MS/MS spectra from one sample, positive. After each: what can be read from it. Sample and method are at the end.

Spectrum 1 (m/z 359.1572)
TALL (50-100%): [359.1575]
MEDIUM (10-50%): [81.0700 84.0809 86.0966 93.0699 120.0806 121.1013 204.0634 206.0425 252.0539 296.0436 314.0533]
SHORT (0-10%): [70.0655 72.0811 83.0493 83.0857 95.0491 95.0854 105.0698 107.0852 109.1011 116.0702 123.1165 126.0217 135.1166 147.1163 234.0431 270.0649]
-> Likely formula C17H24N2O5 ([M+Na]+, ion C17H24N2NaO5+). A better scan would help confirm this. Estimated probability 0.73. Retention time: 2.7 min.

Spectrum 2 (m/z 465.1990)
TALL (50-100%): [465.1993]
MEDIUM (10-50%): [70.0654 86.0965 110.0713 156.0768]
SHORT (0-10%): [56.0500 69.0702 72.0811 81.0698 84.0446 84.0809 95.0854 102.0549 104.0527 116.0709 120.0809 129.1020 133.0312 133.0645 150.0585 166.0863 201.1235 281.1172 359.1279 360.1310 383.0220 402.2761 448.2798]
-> Best ion formula, uncertain: C24H30N2NaO6+. Another ion of the same compound would help confirm this. Estimated probability 0.87. Retention time: 2.7 min.

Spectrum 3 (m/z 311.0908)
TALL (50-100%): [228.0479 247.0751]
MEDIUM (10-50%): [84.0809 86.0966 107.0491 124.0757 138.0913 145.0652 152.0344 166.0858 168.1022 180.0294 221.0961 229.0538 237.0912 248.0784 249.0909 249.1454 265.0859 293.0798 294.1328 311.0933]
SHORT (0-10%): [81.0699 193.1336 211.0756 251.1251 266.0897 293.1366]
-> Neutral losses: H2O to 293.0798, CH2O2 to 265.0859, CH2O2 + H2O to 247.0751, C2H2O3 to 237.0912. Low-mass fragments fit 86.0966 C5H12N+, 84.0809 C5H10N+, 81.0699 C6H9+. Retention time: 2.7 min.

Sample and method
Sample origin: Mus musculus
Acquired on: Q Exactive
Preparation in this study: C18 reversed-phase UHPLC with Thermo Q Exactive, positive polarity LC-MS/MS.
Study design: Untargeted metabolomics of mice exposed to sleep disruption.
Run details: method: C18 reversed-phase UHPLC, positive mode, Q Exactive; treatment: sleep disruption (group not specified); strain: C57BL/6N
Title: ONR MouseStudy
